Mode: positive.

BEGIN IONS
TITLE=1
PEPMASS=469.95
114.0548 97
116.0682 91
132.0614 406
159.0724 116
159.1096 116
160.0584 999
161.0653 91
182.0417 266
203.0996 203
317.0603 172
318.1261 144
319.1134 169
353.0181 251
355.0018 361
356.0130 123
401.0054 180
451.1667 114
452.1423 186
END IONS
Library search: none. No confident formula. Small ions: 114.0548 C5H8NO2+. RT = 193 s

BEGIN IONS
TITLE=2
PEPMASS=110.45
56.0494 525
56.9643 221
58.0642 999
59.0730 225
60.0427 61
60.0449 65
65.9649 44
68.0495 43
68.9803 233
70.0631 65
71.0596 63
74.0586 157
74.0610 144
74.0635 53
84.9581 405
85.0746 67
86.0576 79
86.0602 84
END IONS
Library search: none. No confident formula. RT = 193 s

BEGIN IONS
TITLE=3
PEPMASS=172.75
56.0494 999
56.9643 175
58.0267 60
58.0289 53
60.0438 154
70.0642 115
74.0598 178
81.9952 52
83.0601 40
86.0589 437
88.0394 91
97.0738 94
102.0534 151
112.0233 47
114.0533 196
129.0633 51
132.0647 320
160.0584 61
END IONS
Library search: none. No confident formula. RT = 193 s

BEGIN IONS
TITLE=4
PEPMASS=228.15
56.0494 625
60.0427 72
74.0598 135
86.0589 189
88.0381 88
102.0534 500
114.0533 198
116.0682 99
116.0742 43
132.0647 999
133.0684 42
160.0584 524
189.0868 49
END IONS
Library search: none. No confident formula. Small ions: 56.0494 C3H6N+. RT = 193 s

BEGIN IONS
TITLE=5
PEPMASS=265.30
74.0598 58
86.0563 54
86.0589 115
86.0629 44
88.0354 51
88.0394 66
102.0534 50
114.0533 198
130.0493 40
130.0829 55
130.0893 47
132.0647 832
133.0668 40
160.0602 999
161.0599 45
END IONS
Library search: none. No confident formula. RT = 193 s

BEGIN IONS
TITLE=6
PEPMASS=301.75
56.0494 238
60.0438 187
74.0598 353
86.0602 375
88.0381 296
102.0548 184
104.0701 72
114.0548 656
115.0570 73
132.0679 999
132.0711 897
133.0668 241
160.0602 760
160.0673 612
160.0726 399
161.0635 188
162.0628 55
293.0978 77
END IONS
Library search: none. No confident formula. Small ions: 86.0602 C4H8NO+, 74.0598 C3H8NO+, 56.0494 C3H6N+. RT = 194 s

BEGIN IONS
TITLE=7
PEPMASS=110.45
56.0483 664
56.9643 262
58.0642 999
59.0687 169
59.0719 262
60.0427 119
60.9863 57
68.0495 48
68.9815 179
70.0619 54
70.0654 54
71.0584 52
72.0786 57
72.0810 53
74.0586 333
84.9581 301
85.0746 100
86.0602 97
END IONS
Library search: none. No confident formula. RT = 194 s

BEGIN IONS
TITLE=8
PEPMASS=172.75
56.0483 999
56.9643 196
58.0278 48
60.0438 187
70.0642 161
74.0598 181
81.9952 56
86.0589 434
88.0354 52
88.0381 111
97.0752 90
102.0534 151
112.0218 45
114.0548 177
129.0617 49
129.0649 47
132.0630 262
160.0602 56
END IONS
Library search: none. No confident formula. RT = 194 s

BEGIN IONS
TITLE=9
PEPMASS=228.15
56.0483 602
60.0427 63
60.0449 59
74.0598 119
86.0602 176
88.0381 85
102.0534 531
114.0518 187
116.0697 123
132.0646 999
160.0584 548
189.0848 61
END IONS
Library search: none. No confident formula. RT = 194 s

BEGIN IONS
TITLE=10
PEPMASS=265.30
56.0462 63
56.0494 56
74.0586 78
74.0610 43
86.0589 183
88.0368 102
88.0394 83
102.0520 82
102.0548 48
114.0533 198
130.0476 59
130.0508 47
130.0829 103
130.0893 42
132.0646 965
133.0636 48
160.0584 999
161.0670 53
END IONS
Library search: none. No confident formula. Small ions: 56.0494 C3H6N+. RT = 194 s

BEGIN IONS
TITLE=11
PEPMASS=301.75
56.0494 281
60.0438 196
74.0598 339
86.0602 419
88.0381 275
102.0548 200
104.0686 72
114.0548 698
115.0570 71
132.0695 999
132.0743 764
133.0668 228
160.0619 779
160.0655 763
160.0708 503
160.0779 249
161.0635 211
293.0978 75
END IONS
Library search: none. No confident formula. Small ions: 86.0602 C4H8NO+, 74.0598 C3H8NO+, 56.0494 C3H6N+. RT = 194 s

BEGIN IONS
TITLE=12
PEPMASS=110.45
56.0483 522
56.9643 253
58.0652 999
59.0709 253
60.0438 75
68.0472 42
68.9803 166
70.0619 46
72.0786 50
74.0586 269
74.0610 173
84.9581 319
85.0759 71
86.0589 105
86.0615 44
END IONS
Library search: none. No confident formula. RT = 195 s

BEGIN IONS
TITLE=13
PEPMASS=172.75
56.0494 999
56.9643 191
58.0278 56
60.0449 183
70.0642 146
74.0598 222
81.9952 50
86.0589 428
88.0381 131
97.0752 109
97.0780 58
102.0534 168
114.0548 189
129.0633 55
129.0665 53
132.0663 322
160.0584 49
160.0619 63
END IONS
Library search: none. No confident formula. RT = 195 s

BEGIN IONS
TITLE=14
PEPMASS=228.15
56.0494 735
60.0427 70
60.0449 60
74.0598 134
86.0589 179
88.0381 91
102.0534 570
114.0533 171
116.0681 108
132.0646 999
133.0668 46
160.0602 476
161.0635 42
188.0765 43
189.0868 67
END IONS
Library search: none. No confident formula. Small ions: 56.0494 C3H6N+. RT = 195 s

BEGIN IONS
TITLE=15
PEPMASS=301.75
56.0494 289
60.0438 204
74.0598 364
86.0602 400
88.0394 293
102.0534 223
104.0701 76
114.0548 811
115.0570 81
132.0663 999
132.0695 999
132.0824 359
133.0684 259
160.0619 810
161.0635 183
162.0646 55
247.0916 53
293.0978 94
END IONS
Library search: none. No confident formula. Small ions: 88.0394 C3H6NO2+, 86.0602 C4H8NO+, 74.0598 C3H8NO+. RT = 195 s

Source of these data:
Species named by the depositors: Water
Study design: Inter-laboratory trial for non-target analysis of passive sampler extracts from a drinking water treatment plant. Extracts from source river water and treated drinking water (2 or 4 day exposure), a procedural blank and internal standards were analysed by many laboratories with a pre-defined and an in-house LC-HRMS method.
Method: in-house method, reversed-phase LC-HRMS
Material: drinking water passive sampler extract
Tags: Network
MassIVE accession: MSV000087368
